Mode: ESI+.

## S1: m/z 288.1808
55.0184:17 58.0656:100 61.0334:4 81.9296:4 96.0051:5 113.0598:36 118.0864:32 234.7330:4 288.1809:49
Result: Tentative composition C14H26NO5+. Estimated probability 0.68. RT 2.7 min.
Assigned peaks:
- 55.0184: C3H3O+
- 58.0656: C3H8N+
- 113.0598: C6H9O2+
- 118.0864: C5H12NO2+
- 288.1809: precursor

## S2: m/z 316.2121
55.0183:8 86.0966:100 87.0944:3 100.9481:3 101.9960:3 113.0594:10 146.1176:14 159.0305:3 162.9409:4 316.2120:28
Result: Likely formula C16H29NO5 ([M+H]+, ion C16H30NO5+). Likely class: Carboxylic acids and derivatives. A better scan would help confirm this. Estimated probability 0.78. RT 3.0 min.
Assigned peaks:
- 55.0183: C3H3O+
- 86.0966: C5H12N+
- 113.0594: C6H9O2+
- 146.1176: C7H16NO2+
- 316.2120: precursor

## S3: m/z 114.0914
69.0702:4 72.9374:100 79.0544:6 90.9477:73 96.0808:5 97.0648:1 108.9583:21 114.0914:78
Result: Tentative composition C6H12NO+. Much of the strong signal is not assigned to this ion. RT 0.9 min.

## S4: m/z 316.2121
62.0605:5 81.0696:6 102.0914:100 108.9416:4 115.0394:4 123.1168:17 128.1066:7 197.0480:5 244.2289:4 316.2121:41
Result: Likely formula C16H29NO5 ([M+H]+, ion C16H30NO5+). Likely class: Fatty Acyls. Estimated probability 0.89. RT 2.0 min.
Assigned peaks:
- 62.0605: C2H8NO+
- 81.0696: C6H9+
- 102.0914: C5H12NO+
- 115.0394: C5H7O3+
- 123.1168: C9H15+
- 128.1066: C7H14NO+
- 316.2121: precursor
Candidates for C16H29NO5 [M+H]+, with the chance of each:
- COC(=O)CCC(=O)OCCN1C(C)(C)CC(O)CC1(C)C (0.11)
- CC1(C)CC(OC(=O)CCCC(=O)O)CC(C)(C)N1CCO (in silico) (0.03)
- COC(=O)CCC(=O)OC1CC(C)(C)N(CCO)C(C)(C)C1 (in silico) (0.03)
- none of these (0.83)

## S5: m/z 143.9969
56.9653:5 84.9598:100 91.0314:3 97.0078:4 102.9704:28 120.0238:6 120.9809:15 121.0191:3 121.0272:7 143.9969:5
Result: Reads as calcium adduct ion (CaC4H5N2Na+). Estimated probability 0.80. RT 4.1 min.

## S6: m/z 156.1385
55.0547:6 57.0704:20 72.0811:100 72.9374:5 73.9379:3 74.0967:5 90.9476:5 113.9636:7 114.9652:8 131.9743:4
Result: Likely formula C9H17NO ([M+H]+, ion C9H18NO+). Estimated probability 0.72. RT 3.4 min.
Assigned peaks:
- 55.0547: C4H7+
- 57.0704: C4H9+ loss of C5H9NO
- 72.0811: C4H10N+ loss of C5H8O
- 74.0967: C4H12N+ loss of C5H6O

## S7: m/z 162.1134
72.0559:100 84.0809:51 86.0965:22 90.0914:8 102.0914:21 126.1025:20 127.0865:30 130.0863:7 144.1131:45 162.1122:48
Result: Tentative composition C7H16NO3+. RT 0.3 min.

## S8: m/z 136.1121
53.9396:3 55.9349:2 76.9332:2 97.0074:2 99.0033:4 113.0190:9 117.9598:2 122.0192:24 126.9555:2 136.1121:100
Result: Tentative composition C9H14N+. RT 0.4 min.

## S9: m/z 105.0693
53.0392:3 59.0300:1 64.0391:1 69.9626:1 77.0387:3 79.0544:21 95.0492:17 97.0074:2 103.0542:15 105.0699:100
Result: Composition C8H9+; not identified further. RT 4.4 min.

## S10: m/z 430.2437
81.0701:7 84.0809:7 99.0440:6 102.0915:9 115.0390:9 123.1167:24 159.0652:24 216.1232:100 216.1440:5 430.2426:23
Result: [M+H]+ of C21H35NO8, probably COC(=O)CCC(=O)OCCN1C(C)(C)CC(OC(=O)CCC(=O)OC)CC1(C)C. Estimated probability 0.77. RT 3.1 min.
Assigned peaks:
- 81.0701: C6H9+
- 84.0809: C5H10N+ tetrahydropyridinium (piperidine type)
- 99.0440: C5H7O2+
- 102.0915: C5H12NO+
- 115.0390: C5H7O3+ (*C(=O)CCC(=O)OC)
- 123.1167: C9H15+
- 159.0652: C7H11O4+ (*CCOC(=O)CCC(=O)OC)
- 216.1232: C10H18NO4+
- 430.2426: precursor
Candidates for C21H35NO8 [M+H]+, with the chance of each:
- COC(=O)CCC(=O)OCCN1C(C)(C)CC(OC(=O)CCC(=O)OC)CC1(C)C (0.77)
- none of these (0.23)

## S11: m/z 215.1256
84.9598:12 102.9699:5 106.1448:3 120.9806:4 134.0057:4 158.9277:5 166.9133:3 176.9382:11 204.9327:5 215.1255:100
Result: Reads as inorganic or metal-containing ion. Estimated probability 0.80. RT 2.1 min.

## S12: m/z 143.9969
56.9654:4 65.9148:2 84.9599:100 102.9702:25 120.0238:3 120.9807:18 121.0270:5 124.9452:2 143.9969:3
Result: Reads as calcium adduct ion (CaC4H5N2Na+). Estimated probability 0.80. RT 3.2 min.

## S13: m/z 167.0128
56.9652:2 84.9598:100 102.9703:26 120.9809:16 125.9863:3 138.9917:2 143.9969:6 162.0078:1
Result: Reads as inorganic or metal-containing ion. Estimated probability 0.80. RT 4.4 min.

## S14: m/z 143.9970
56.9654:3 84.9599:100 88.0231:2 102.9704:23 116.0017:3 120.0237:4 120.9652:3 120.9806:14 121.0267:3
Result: Reads as calcium adduct ion (CaC4H5N2Na+). Estimated probability 0.80. RT 3.5 min.

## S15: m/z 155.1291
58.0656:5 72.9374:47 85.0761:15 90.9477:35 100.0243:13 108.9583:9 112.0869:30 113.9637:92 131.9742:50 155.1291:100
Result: Composition C7H15N4+; not identified further. This ion alone may not settle the call. Much of the strong signal is not assigned to this ion. RT 0.3 min.

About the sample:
Source given for the study: environmental samples
Instrument: Q Exactive
This injection: method: C18 reversed-phase, positive mode, Q Exactive DDA; material: soil
Study: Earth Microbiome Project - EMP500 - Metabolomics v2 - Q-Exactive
